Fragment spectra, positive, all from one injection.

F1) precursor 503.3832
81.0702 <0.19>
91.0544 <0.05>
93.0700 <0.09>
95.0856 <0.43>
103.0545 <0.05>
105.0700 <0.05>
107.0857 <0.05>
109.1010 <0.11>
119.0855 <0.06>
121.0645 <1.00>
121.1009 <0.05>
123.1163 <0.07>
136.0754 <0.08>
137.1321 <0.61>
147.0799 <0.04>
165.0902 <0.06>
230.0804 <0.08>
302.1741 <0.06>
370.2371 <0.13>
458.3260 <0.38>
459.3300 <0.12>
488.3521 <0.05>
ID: Losses from the precursor: C2H7N to 458.3260. Small ions: 119.0855 C9H11+, 109.1010 C8H13+, 107.0857 C8H11+, 105.0700 C8H9+, 95.0856 C7H11+, 93.0700 C7H9+, 81.0702 C6H9+. Candidate ion formulas, none certain: C30H51N2O4+ (score 0.39, explains 87%). Retention time: 16.2 min.

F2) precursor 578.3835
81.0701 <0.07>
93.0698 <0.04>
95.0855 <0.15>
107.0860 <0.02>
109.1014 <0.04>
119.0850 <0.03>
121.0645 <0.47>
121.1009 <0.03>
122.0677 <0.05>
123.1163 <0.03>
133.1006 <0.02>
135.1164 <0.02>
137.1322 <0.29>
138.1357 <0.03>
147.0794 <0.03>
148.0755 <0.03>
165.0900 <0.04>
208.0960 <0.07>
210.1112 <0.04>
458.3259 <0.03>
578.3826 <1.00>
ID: Ion formula probably C31H57NNaO5S+. This ion alone may not settle the call. Estimated probability 0.83. Retention time: 16.2 min.
Fragment ions: 81.0701 C6H9+; 93.0698 C7H9+; 95.0855 C7H11+; 107.0860 C8H11+; 109.1014 C8H13+; 119.0850 C9H11+; 121.0645 C8H9O+; 133.1006 C10H13+; 147.0794 C10H11O+; 148.0755 C9H10NO+; 165.0900 C10H13O2+; 208.0960 C11H14NO3+; 578.3826 C31H57NNaO5S+ (precursor)

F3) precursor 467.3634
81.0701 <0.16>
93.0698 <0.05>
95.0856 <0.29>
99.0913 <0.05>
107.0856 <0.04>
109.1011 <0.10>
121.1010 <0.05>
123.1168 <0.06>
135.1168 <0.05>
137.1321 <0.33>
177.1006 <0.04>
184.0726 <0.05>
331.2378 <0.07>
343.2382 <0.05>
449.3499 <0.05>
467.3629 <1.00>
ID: Ion formula probably C30H47N2O2+. Estimated probability 0.63. Retention time: 16.3 min.
Fragment ions: 81.0701 C6H9+; 93.0698 C7H9+; 95.0856 C7H11+; 99.0913 C5H11N2+; 107.0856 C8H11+; 109.1011 C8H13+; 177.1006 C10H13N2O+; 331.2378 C20H31N2O2+; 343.2382 C21H31N2O2+; 449.3499 C30H45N2O+ (H2O lost); 467.3629 C30H47N2O2+ (precursor)

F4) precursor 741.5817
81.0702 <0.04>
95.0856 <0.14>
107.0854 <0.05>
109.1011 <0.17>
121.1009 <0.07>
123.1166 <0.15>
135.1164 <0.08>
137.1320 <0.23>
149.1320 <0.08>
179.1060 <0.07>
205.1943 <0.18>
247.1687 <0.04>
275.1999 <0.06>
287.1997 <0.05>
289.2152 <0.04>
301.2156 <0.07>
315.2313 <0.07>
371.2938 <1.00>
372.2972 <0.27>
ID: Ion formula probably C50H77O4+. Estimated probability 0.53. Retention time: 16.3 min.
Fragment ions: 81.0702 C6H9+; 95.0856 C7H11+; 107.0854 C8H11+; 109.1011 C8H13+; 149.1320 C11H17+; 179.1060 C11H15O2+; 205.1943 C15H25+; 247.1687 C16H23O2+; 275.1999 C18H27O2+; 287.1997 C19H27O2+; 289.2152 C19H29O2+; 301.2156 C20H29O2+; 315.2313 C21H31O2+; 371.2938 C25H39O2+

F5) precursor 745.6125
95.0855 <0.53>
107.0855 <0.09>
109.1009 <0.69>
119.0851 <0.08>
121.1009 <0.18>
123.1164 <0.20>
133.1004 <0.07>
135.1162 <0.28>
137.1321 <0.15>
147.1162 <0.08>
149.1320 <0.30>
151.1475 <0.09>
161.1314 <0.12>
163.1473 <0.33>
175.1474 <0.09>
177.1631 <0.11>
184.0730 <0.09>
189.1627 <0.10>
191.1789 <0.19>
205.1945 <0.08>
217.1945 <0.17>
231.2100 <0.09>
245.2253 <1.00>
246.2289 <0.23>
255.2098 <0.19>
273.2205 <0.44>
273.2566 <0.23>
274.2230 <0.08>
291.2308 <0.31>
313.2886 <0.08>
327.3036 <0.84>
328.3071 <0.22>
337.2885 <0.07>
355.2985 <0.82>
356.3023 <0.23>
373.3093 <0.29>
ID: Ion formula probably C50H81O4+. Estimated probability 0.56. Retention time: 16.5 min.
Fragment ions: 95.0855 C7H11+; 107.0855 C8H11+; 109.1009 C8H13+; 119.0851 C9H11+; 133.1004 C10H13+; 147.1162 C11H15+; 149.1320 C11H17+; 151.1475 C11H19+; 161.1314 C12H17+; 163.1473 C12H19+; 175.1474 C13H19+; 177.1631 C13H21+; 189.1627 C14H21+; 191.1789 C14H23+; 205.1945 C15H25+; 217.1945 C16H25+; 231.2100 C17H27+; 245.2253 C18H29+; 255.2098 C19H27+; 273.2205 C19H29O+; 273.2566 C20H33+; 291.2308 C19H31O2+; 313.2886 C23H37+; 327.3036 C24H39+; 337.2885 C25H37+; 355.2985 C25H39O+; 373.3093 C25H41O2+

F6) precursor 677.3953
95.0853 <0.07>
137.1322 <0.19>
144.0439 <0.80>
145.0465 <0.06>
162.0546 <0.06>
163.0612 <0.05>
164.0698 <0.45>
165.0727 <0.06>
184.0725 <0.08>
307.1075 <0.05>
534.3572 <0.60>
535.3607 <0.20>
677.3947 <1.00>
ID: Small ions: 95.0853 C7H11+. Retention time: 16.6 min.

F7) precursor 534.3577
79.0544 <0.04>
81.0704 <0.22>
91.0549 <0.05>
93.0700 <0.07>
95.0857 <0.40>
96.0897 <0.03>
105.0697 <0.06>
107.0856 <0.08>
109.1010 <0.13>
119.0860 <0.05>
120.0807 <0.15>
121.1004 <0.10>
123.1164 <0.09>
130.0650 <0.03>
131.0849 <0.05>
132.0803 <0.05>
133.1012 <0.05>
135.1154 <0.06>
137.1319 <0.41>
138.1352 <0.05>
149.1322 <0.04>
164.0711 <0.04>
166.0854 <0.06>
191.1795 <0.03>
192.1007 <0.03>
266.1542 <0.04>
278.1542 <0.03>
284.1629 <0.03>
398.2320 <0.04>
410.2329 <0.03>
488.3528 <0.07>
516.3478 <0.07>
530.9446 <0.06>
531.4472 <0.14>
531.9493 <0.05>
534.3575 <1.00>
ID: Likely formula C34H47NO4 ([M+H]+, ion C34H48NO4+). Estimated probability 0.84. Retention time: 16.6 min.
Fragment ions: 79.0544 C6H7+; 81.0704 C6H9+; 91.0549 C7H7+; 93.0700 C7H9+; 95.0857 C7H11+; 105.0697 C8H9+; 107.0856 C8H11+; 109.1010 C8H13+; 119.0860 C9H11+; 120.0807 C8H10N+; 130.0650 C9H8N+; 131.0849 C10H11+; 132.0803 C9H10N+; 133.1012 C10H13+; 149.1322 C11H17+; 164.0711 C9H10NO2+; 166.0854 C9H12NO2+; 191.1795 C14H23+; 192.1007 C11H14NO2+; 266.1542 C18H20NO+; 278.1542 C19H20NO+; 284.1629 C18H22NO2+; 398.2320 C24H32NO4+; 410.2329 C25H32NO4+; 488.3528 C33H46NO2+ (CH2O2 lost); 516.3478 C34H46NO3+ (H2O lost); 534.3575 C34H48NO4+ (precursor)

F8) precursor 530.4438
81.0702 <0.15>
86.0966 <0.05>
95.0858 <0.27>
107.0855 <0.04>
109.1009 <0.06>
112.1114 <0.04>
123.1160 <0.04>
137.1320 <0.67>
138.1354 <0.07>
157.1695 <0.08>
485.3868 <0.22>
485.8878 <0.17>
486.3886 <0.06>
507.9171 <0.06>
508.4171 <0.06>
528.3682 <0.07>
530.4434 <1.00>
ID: Ion formula probably C30H60NO6+. Estimated probability 0.51. Retention time: 16.6 min.
Fragment ions: 81.0702 C6H9+; 86.0966 C5H12N+; 95.0858 C7H11+; 107.0855 C8H11+; 109.1009 C8H13+; 112.1114 C7H14N+; 485.3868 C28H53O6+ (C2H7N lost); 530.4434 C30H60NO6+ (precursor)

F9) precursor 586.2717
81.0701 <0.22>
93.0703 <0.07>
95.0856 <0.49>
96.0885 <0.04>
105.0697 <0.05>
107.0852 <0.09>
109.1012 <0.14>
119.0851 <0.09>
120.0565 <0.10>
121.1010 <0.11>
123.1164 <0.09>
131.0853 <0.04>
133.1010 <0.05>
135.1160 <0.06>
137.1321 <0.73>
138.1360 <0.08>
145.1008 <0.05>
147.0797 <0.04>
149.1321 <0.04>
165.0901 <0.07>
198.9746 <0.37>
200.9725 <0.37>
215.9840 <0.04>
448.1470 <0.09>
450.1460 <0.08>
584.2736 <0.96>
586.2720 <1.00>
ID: Small ions: 145.1008 C11H13+, 133.1010 C10H13+, 119.0851 C9H11+, 109.1012 C8H13+, 107.0852 C8H11+, 105.0697 C8H9+, 95.0856 C7H11+, 93.0703 C7H9+, 81.0701 C6H9+. Retention time: 16.7 min.

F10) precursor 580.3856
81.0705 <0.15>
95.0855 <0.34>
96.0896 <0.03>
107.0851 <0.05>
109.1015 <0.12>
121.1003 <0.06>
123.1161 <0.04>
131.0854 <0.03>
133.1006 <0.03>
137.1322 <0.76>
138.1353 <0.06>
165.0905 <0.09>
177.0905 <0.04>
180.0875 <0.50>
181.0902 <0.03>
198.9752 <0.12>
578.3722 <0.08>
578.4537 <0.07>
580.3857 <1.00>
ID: Small ions: 109.1015 C8H13+, 107.0851 C8H11+, 95.0855 C7H11+, 81.0705 C6H9+. Candidate ion formulas, none certain: C32H54NO8+ (score 0.28, explains 86%). Retention time: 16.7 min.

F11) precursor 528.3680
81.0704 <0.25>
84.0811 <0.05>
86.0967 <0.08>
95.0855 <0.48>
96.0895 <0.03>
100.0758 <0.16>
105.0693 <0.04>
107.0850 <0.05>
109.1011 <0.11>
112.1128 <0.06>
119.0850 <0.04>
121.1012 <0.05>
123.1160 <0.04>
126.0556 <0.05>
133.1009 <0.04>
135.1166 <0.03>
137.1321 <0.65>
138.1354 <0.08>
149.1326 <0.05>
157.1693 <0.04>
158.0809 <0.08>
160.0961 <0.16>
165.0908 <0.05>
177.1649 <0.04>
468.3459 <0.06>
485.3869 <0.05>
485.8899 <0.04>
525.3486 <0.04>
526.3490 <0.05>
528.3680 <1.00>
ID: Ion formula probably C32H50NO5+. Estimated probability 0.63. Retention time: 16.7 min.
Fragment ions: 81.0704 C6H9+; 84.0811 C5H10N+; 86.0967 C5H12N+; 95.0855 C7H11+; 100.0758 C5H10NO+; 105.0693 C8H9+; 107.0850 C8H11+; 109.1011 C8H13+; 112.1128 C7H14N+; 119.0850 C9H11+; 126.0556 C6H8NO2+; 133.1009 C10H13+; 149.1326 C11H17+; 158.0809 C7H12NO3+; 160.0961 C7H14NO3+; 165.0908 C10H13O2+; 177.1649 C13H21+; 468.3459 C30H46NO3+ (C2H4O2 lost); 528.3680 C32H50NO5+ (precursor)

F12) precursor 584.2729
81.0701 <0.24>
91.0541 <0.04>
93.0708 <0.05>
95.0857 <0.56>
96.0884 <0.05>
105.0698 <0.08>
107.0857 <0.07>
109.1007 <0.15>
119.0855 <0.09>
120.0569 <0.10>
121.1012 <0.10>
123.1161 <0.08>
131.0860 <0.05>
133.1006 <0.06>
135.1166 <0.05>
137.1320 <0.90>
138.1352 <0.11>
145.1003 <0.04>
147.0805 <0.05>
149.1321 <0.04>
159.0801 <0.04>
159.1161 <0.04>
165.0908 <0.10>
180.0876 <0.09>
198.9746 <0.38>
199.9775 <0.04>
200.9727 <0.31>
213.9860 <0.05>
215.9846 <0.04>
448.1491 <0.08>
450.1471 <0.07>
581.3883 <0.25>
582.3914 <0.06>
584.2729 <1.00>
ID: Small ions: 133.1006 C10H13+, 131.0860 C10H11+, 119.0855 C9H11+, 109.1007 C8H13+, 107.0857 C8H11+, 105.0698 C8H9+, 95.0857 C7H11+, 93.0708 C7H9+, 81.0701 C6H9+. Retention time: 16.7 min.

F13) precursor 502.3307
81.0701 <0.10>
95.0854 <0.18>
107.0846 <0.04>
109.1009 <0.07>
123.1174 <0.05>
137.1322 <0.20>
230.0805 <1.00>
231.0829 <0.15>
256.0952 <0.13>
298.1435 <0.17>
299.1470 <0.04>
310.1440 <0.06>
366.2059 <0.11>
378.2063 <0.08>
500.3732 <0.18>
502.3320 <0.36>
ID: Ion formula probably C31H45NNaO3+. This ion alone may not settle the call. Estimated probability 0.59. Retention time: 16.8 min.
Fragment ions: 81.0701 C6H9+; 95.0854 C7H11+; 107.0846 C8H11+; 109.1009 C8H13+; 230.0805 C13H12NO3+; 310.1440 C19H20NO3+; 502.3320 C31H45NNaO3+ (precursor)

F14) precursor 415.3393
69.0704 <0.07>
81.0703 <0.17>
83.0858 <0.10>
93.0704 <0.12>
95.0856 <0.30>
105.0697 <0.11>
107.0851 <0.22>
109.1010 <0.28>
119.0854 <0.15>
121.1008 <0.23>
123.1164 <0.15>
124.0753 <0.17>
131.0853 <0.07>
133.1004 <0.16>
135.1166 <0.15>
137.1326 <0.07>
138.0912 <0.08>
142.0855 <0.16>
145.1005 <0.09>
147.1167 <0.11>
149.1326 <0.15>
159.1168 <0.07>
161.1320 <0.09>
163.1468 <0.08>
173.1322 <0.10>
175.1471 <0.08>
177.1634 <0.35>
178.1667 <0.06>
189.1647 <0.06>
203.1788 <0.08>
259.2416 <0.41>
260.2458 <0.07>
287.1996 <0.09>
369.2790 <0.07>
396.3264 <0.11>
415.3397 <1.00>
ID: Likely formula C27H43NO2 ([M+H]+, ion C27H44NO2+). The selected precursor is its M+1 isotope peak. Estimated probability 0.77. Retention time: 16.8 min.

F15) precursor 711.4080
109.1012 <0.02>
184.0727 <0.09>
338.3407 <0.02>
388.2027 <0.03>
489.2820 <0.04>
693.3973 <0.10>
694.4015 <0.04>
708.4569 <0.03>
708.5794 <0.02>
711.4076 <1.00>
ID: Losses from the precursor: H2O to 693.3973. Candidate ion formulas, none certain: C43H53F2N4O3+ (score 0.84, explains 82%); C36H59N2O12+ (score 0.09, explains 82%). If right, neutral C43H52F2N4O3, [M+H]+. If C43H53F2N4O3+: fragment formulas: 693.3973 C43H51F2N4O2+, 338.3407 C22H44NO+, 184.0727 C7H10N3O3+, 109.1012 C8H13+. Retention time: 17.1 min.

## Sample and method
Organism or sample type: Tethya (sponge)
Study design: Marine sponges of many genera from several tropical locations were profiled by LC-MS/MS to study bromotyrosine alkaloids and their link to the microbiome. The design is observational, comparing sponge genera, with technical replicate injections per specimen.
Extract: dichloromethane-methanol (1:1)
Material: frozen sponge tissue
Setting: Solomon Islands
Method: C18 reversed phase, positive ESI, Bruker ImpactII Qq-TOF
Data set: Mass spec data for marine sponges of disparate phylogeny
